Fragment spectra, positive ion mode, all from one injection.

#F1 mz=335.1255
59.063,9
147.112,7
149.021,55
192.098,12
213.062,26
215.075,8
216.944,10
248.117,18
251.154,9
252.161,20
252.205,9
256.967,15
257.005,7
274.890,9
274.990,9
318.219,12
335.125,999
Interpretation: The ion is C19H20NaO4+. Another ion of the same compound would help confirm this. Observed at 162 s.

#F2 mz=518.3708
159.065,514 (C7H11O4+)
240.143,22
245.134,27
247.246,22
265.237,23
265.250,38
313.266,25
327.253,25
381.298,999 (C23H41O4+)
396.036,21
399.281,56
441.325,351
483.354,85
483.380,51
501.330,102
501.368,84
518.368,701 (C27H52NO8+ (precursor))
Interpretation: [M+NH4]+ of C27H48O8; a weak lead is 2,3-diacetyloxypropyl 12-acetyloxyoctadecanoate, CCCCCCC(CCCCCCCCCCC(=O)OCC(COC(C)=O)OC(C)=O)OC(C)=O or something close to it. Observed at 164 s.
Ranked candidates for C27H48O8 [M+NH4]+: 2,3-diacetyloxypropyl 12-acetyloxyoctadecanoate, CCCCCCC(CCCCCCCCCCC(=O)OCC(COC(C)=O)OC(C)=O)OC(C)=O: 0.39; 1,3-diacetyloxypropan-2-yl 12-acetyloxyoctadecanoate, CCCCCCC(CCCCCCCCCCC(=O)OC(COC(C)=O)COC(C)=O)OC(C)=O: 0.07; 2,3-diacetyloxypropyl 10-acetyloxyoctadecanoate, CCCCCCCCC(CCCCCCCCC(=O)OCC(COC(C)=O)OC(C)=O)OC(C)=O: 0.04; not listed: 0.50

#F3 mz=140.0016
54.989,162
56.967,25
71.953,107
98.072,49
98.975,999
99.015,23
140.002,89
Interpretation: Likely inorganic or metal-containing ion. Observed at 165 s.

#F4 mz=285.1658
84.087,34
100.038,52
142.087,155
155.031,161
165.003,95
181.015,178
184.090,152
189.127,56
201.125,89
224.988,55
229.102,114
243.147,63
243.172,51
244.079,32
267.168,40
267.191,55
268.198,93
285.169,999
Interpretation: Precursor loses C4H8 to 229.102. No confident formula. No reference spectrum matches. Observed at 170 s.

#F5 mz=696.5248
133.086,7
309.278,306 (C20H37O2+)
579.530,15
581.542,68
636.372,7
679.449,6
679.498,110 (C36H71O11+)
696.521,999 (C36H74NO11+ (precursor))
Interpretation: [M+NH4]+ of C36H70O11; a weak lead is CCCCCCCCC=CCCCCCCCC(=O)OCCOCCOCCOCCOCCOCCOCCOCCOCCO or something close to it. Likely class: Fatty Acyls. Observed at 171 s.
Ranked candidates for C36H70O11 [M+NH4]+: CCCCCCCCC=CCCCCCCCC(=O)OCCOCCOCCOCCOCCOCCOCCOCCOCCO: 0.58; not listed: 0.42

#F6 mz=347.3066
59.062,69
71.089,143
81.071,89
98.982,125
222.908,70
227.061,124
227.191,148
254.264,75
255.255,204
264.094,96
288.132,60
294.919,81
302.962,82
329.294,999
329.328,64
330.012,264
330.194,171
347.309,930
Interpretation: Precursor loses H2O to 329.294. Tentative formulas, best first: C22H39N2O+, score 0.72. The first would be C22H38N2O as [M+H]+. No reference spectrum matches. Observed at 192 s.

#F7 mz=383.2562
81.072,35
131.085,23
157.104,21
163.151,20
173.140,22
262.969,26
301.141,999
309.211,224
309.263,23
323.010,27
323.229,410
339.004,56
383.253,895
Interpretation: The ion is C20H40KO4+. Another ion of the same compound would help confirm this. Observed at 193 s.

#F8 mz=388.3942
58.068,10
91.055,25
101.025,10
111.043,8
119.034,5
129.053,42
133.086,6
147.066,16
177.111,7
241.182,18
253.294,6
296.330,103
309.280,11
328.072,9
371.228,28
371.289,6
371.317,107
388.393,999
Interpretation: The ion is C27H50N+. Observed at 196 s.

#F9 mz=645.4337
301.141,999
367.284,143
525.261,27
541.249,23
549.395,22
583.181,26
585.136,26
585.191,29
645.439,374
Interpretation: Tentative formulas, best first: C38H61O8+, score 0.12. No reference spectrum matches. Observed at 196 s.

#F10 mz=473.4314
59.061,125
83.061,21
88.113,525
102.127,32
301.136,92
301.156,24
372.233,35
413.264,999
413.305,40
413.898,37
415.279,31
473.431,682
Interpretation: By mass alone: 88.113 C5H14N+, 59.061 C2H7N2+. No confident formula. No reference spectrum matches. Observed at 201 s.

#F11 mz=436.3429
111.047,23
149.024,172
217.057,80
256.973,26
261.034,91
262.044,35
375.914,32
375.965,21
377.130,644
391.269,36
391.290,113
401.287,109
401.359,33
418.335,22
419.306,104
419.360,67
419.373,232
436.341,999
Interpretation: Ion formula probably C26H46NO4+. This scan alone may not settle the call. Observed at 208 s.

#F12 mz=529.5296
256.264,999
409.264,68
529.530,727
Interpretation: Tentative formulas, best first: C32H69N2O3+, score 0.36. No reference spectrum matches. Observed at 209 s.

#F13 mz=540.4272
165.091,96 (C10H13O2+)
189.093,35
191.106,269 (C12H15O2+)
193.086,35 (C11H13O3+)
207.101,50 (C12H15O3+)
209.115,45
211.096,53 (C11H15O4+)
217.080,29
235.096,90 (C13H15O4+)
253.109,323 (C13H17O5+)
262.114,31
271.119,77 (C13H19O6+)
403.314,50
496.318,29
505.391,60 (C31H53O5+)
522.400,46
523.398,653 (C31H55O6+)
540.428,999 (C31H58NO6+ (precursor))
Interpretation: Ion formula probably C31H58NO6+. Observed at 212 s.

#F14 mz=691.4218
301.140,312 (C16H22NaO4+)
413.266,999
691.418,376 (C40H60NaO8+ (precursor))
Interpretation: Ion formula probably C40H60NaO8+. This scan alone may not settle the call. Observed at 215 s.

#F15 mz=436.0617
149.024,21
252.046,47
279.035,23
343.004,999 (C17H9Cl2N2O2+)
391.282,27
419.373,89
436.063,339 (C23H16Cl2N3O2+ (precursor))
Interpretation: [M+H]+ of C23H15Cl2N3O2; best candidate, uncertain: O=C(Nc1ccccc1)c1cc2ccccc2c(N=Nc2cc(Cl)ccc2Cl)c1O. Likely class: Naphthalenes. Observed at 218 s.
Ranked candidates for C23H15Cl2N3O2 [M+H]+: O=C(Nc1ccccc1)c1cc2ccccc2c(N=Nc2cc(Cl)ccc2Cl)c1O: 0.56; not listed: 0.44

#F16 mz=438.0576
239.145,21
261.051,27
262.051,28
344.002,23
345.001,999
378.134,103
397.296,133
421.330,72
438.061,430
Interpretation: Ion formula probably C23H16Cl2N3O2+. The selected precursor is its M+2 isotope peak. Observed at 219 s.

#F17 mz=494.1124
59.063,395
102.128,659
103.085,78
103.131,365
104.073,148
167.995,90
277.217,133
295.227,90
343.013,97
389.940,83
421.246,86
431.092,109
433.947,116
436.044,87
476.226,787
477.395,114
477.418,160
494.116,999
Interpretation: By mass alone: 102.128 C6H16N+. No confident formula. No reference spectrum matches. Observed at 219 s.

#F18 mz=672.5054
155.106,15 (C9H15O2+)
171.102,24 (C9H15O3+)
227.128,109 (C12H19O4+)
301.145,14
381.228,149
393.299,68 (C24H41O4+)
394.301,116
399.236,313 (C21H35O7+)
467.374,202 (C28H51O5+)
475.018,14
483.368,177 (C28H51O6+)
504.979,15
547.017,28
559.060,22
637.466,369 (C37H65O8+)
655.477,58 (C37H67O9+)
655.506,22
672.501,999 (C37H70NO9+ (precursor))
Interpretation: Ion formula probably C37H70NO9+. Observed at 220 s.

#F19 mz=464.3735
74.098,503 (C4H12N+)
88.113,19
102.128,14
149.024,19
342.008,13
343.014,24
391.284,22 (C24H39O4+)
411.360,30
423.322,45
429.092,31
429.372,40
431.082,21
446.354,14
447.115,27
447.172,18
447.227,14
447.383,33
464.371,999 (C28H50NO4+ (precursor))
Interpretation: Ion formula probably C28H50NO4+. Observed at 225 s.

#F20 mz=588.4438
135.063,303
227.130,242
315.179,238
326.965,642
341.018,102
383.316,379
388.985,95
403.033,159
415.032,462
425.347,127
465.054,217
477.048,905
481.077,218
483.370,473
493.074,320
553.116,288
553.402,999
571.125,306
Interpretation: Ion formula probably C32H62NO8+. The call may need more than this one scan. Observed at 227 s.

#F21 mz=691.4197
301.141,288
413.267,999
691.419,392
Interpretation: Ion formula probably C40H60NaO8+. This scan alone may not settle the call. Observed at 227 s.

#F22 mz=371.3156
57.073,30
59.063,272
71.086,36 (C5H11+)
83.051,43
101.060,120 (C5H9O2+)
111.045,211 (C6H7O2+)
129.055,671 (C6H9O3+)
147.064,205 (C6H11O4+)
197.100,43
241.180,187 (C14H25O3+)
259.191,220 (C14H27O4+)
267.001,75
311.038,39
353.309,37
354.337,53
354.373,50
355.072,57
371.315,999 (C22H43O4+ (precursor))
Interpretation: [M+H]+ of C22H42O4; best candidate, uncertain: Di(2-ethylhexyl) adipate, CCCCC(CC)COC(=O)CCCCC(=O)OCC(CC)CCCC. Likely class: Fatty Acyls. Observed at 229 s.
Ranked candidates for C22H42O4 [M+H]+: Di(2-ethylhexyl) adipate, CCCCC(CC)COC(=O)CCCCC(=O)OCC(CC)CCCC: 0.56; Dioctyl adipate, CCCCCCCCOC(=O)CCCCC(=O)OCCCCCCCC: 0.12; bis(6-methylheptyl) hexanedioate, CC(C)CCCCCOC(=O)CCCCC(=O)OCCCCCC(C)C: 0.04; not listed: 0.28

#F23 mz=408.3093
71.087,26
113.132,35
149.023,999 (C8H5O3+)
167.034,144 (C8H7O4+)
261.148,38
279.159,105 (C16H23O4+)
391.284,707 (C24H39O4+)
Interpretation: C24H42NO4+; most likely C24H38O4 as [M+NH4]+. No structure assigned. Likely class: Benzene and substituted derivatives. Observed at 230 s.
Ranked candidates for C24H38O4 [M+NH4]+: Bis(2-ethylhexyl) terephthalate, CCCCC(CC)COC(=O)c1ccc(C(=O)OCC(CC)CCCC)cc1: 0.30; bis(2-ethylhexyl) benzene-1,3-dicarboxylate, CCCCC(CC)COC(=O)c1cccc(C(=O)OCC(CC)CCCC)c1: 0.09; dioctyl benzene-1,4-dicarboxylate, CCCCCCCCOC(=O)c1ccc(C(=O)OCCCCCCCC)cc1: 0.06; bis(6-methylheptyl) benzene-1,3-dicarboxylate, CC(C)CCCCCOC(=O)c1cccc(C(=O)OCCCCCC(C)C)c1: 0.04; dioctyl benzene-1,3-dicarboxylate, CCCCCCCCOC(=O)c1cccc(C(=O)OCCCCCCCC)c1: 0.04; not listed: 0.47

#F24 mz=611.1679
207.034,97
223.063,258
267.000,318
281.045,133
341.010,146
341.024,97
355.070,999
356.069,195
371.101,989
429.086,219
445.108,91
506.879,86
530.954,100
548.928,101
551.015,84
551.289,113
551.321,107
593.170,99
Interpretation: Ion formula probably C21H28N10O10P+. The call may need more than this one scan. Observed at 232 s.

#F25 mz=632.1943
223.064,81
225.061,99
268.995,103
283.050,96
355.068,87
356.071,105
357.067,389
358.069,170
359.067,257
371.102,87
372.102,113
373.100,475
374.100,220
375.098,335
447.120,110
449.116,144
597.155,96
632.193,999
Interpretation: Precursor loses H2O + NH3 to 597.155. Tentative formulas, best first: C30H34NO14+, score 0.21. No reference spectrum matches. Observed at 238 s.

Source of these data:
Study design: Untargeted lipidomics compares hepatic lipid profiles of wild type and knockout mice fed a high fat diet for 10 weeks. Each sample pooled liver tissue from three mice of the same group.
Method: QTOF positive mode
Material: lipid standards
Run type: standard
Study: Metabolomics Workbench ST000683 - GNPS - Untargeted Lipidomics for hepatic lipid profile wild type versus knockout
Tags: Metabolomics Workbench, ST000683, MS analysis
